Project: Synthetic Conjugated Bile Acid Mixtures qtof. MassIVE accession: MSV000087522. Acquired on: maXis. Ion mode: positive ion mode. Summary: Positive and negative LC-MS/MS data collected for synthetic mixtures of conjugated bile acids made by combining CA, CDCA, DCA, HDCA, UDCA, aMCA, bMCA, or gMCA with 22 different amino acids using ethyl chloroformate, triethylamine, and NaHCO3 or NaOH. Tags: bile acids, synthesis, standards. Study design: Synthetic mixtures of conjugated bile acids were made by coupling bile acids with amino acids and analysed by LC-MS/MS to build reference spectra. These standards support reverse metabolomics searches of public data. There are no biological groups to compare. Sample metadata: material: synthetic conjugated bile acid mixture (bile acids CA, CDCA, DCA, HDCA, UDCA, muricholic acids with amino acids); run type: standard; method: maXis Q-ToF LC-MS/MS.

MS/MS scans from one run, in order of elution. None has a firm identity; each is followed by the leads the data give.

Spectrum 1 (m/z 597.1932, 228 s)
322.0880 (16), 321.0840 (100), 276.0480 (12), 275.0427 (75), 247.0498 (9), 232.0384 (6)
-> Candidate ion formulas, none certain: C18H37N4O16S+, score 0.10. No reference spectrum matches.

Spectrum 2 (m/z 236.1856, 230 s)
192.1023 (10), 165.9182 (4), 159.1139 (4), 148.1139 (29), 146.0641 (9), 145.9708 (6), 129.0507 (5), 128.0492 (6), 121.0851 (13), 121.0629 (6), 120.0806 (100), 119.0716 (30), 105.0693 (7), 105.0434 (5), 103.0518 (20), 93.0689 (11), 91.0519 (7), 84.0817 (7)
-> Candidate ion formulas, none certain: C11H26NO4+, score 0.47. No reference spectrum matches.

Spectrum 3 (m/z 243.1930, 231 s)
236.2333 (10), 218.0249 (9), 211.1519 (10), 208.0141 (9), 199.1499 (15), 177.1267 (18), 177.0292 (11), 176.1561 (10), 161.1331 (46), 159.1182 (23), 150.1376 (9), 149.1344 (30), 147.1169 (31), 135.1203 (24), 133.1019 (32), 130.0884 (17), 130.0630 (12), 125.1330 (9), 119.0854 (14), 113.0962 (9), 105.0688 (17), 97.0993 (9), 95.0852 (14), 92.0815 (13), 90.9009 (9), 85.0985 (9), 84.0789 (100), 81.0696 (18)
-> Formula: undetermined. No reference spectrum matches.

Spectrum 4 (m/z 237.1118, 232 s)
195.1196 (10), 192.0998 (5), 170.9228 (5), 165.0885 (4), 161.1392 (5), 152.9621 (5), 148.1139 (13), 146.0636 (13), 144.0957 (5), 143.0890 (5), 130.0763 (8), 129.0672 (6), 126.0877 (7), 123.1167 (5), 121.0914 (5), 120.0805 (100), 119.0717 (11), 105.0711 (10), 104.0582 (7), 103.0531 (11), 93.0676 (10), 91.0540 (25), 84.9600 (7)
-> Precursor loses C5H8O4 to 105.0711, C6H10O4 to 91.0540. Formula: undetermined. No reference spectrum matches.

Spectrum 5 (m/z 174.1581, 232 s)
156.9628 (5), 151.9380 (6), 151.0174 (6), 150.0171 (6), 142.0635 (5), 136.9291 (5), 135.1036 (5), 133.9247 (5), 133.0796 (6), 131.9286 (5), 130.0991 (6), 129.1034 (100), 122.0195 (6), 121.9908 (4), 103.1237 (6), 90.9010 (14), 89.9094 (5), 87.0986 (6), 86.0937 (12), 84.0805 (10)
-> Best ion formula, uncertain: C8H20N3O+. A better scan would help confirm this.
Peak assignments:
130.0991 C5H12N3O+ loss of C3H8
129.1034 C6H13N2O+ loss of C2H7N
103.1237 C5H15N2+ loss of C3H5NO
84.0805 C5H10N+ loss of C3H10N2O
Chance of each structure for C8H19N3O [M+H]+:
1-[3-(dimethylamino)propyl]-3-ethylurea, CCNC(=O)NCCCN(C)C (0.14)
other (0.86)

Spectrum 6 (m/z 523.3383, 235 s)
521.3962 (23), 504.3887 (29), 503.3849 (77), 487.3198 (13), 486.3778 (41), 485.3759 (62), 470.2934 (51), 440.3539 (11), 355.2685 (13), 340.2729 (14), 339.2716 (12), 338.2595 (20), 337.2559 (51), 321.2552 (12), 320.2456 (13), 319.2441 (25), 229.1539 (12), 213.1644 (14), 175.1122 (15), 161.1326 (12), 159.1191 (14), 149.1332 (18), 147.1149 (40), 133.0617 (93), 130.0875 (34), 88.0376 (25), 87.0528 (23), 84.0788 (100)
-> Ion formula C28H47N2O7+; adduct and structure open.

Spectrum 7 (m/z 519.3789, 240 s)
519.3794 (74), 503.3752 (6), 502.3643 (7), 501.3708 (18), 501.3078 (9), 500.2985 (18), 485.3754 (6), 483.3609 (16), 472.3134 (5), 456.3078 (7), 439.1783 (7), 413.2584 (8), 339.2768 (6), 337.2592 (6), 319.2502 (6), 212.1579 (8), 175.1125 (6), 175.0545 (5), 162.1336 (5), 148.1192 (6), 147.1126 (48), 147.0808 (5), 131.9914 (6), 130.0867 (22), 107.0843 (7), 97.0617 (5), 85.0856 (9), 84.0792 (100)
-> Ion formula C30H51N2O5+; adduct and structure open.

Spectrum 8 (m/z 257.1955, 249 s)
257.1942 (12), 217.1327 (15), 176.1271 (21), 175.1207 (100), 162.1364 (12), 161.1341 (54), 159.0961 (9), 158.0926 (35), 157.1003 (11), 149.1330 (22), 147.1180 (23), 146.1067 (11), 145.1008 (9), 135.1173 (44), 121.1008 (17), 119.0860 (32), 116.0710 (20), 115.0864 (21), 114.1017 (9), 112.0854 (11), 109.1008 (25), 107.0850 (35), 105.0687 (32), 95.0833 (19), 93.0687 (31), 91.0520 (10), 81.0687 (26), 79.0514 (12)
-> Small ions: 116.0710 C5H10NO2+, 115.0864 C5H11N2O+. Formula: undetermined. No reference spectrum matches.

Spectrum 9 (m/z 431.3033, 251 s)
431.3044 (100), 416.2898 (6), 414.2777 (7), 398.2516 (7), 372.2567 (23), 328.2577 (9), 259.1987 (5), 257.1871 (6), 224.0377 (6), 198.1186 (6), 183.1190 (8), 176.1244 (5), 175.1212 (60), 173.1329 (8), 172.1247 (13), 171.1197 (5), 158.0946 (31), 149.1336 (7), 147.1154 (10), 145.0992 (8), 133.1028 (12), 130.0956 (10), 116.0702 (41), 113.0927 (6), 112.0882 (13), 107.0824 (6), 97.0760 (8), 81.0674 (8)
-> Precursor loses NH3 to 414.2777. Small ions: 116.0702 C5H10NO2+. Candidate ion formulas, none certain: C24H39N4O3+, score 0.30. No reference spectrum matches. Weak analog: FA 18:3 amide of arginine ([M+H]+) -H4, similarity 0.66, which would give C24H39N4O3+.

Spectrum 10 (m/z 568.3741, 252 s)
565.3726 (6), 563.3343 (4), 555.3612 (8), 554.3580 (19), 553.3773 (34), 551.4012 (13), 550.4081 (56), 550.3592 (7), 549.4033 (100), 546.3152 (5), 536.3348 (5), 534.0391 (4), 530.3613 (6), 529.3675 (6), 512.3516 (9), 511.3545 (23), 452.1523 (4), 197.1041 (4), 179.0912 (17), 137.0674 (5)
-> Best ion formula, uncertain: C31H51N3NaO5+. This ion alone may not settle the call. Much of the strong signal is not assigned to this ion.

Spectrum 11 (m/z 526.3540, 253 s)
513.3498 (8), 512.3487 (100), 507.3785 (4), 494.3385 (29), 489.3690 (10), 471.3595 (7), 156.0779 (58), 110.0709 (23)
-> Best ion formula, uncertain: C30H49NNaO5+. This ion alone may not settle the call.

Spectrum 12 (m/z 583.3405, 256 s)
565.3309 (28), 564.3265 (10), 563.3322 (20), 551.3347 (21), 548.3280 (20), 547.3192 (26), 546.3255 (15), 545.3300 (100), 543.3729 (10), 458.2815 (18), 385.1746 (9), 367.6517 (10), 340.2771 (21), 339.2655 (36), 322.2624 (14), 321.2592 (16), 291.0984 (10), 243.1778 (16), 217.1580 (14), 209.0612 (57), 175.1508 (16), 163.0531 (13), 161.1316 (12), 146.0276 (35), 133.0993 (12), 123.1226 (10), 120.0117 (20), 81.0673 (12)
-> Precursor loses H2O to 565.3309, HF to 563.3322, 2 H2O to 547.3192. Formula: undetermined. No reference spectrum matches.

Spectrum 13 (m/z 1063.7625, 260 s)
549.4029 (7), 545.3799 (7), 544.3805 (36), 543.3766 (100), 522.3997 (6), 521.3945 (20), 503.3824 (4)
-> Ion formula C60H104N4NaO10+; adduct and structure open. This ion alone may not settle the call. Much of the strong signal is not assigned to this ion.

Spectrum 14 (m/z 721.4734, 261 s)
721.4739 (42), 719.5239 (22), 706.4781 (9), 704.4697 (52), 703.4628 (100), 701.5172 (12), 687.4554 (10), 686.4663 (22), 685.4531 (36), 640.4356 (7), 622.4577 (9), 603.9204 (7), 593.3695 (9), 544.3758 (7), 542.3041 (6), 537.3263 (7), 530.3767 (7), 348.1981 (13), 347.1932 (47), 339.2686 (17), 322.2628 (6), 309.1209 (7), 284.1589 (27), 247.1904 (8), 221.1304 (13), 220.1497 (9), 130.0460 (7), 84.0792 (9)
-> Precursor loses H2O to 703.4628, 2 H2O to 685.4531. Candidate ion formulas, none certain: C38H65N4O9+, score 0.18; C36H70N2O10P+, score 0.10. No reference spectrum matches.

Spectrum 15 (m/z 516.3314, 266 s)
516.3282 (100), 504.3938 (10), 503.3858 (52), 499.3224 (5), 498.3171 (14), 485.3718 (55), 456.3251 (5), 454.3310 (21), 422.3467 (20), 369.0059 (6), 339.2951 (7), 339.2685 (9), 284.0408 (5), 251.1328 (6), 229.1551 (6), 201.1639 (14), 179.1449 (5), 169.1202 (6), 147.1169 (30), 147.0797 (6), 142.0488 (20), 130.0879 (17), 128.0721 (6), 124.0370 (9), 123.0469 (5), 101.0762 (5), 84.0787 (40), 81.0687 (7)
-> Best ion formula, uncertain: C28H47NNaO6+. A better scan would help confirm this.

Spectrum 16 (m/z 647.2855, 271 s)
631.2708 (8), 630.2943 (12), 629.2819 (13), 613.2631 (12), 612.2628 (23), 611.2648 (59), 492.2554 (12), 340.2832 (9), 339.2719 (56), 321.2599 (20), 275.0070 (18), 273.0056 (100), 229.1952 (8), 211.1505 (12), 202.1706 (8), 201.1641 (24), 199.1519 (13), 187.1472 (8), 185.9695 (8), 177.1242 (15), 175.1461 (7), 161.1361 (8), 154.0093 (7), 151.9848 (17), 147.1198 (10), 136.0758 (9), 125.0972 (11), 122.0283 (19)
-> Precursor loses H2O to 629.2819, 2 H2O to 611.2648. Formula: undetermined. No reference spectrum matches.

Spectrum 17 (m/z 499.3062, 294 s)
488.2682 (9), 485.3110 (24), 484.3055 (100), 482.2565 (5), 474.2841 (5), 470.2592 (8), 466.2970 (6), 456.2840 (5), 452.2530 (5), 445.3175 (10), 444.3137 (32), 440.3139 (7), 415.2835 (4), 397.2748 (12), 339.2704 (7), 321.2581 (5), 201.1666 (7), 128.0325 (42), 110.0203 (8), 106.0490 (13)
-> Best ion formula, uncertain: C28H44NaO6+. This ion alone may not settle the call. Much of the strong signal is not assigned to this ion.

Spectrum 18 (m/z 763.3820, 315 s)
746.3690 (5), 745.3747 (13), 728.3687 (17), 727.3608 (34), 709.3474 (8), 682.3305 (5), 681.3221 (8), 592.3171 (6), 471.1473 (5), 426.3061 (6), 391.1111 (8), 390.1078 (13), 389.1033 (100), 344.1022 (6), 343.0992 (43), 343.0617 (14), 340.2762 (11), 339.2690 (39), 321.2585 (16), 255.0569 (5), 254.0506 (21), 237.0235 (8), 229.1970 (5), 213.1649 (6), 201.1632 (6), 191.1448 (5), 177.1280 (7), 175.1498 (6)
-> Precursor loses H2O to 745.3747, 2 H2O to 727.3608. Formula: undetermined. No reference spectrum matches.

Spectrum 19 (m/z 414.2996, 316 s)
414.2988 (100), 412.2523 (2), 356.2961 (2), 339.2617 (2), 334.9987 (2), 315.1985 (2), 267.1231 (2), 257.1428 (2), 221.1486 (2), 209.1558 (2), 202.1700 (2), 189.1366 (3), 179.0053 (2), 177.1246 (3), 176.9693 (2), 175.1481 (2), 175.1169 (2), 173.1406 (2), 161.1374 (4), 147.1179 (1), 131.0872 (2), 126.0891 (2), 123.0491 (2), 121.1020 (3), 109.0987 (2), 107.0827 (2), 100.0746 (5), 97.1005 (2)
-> Best ion formula, uncertain: C26H40NO3+. May be an in-source fragment.
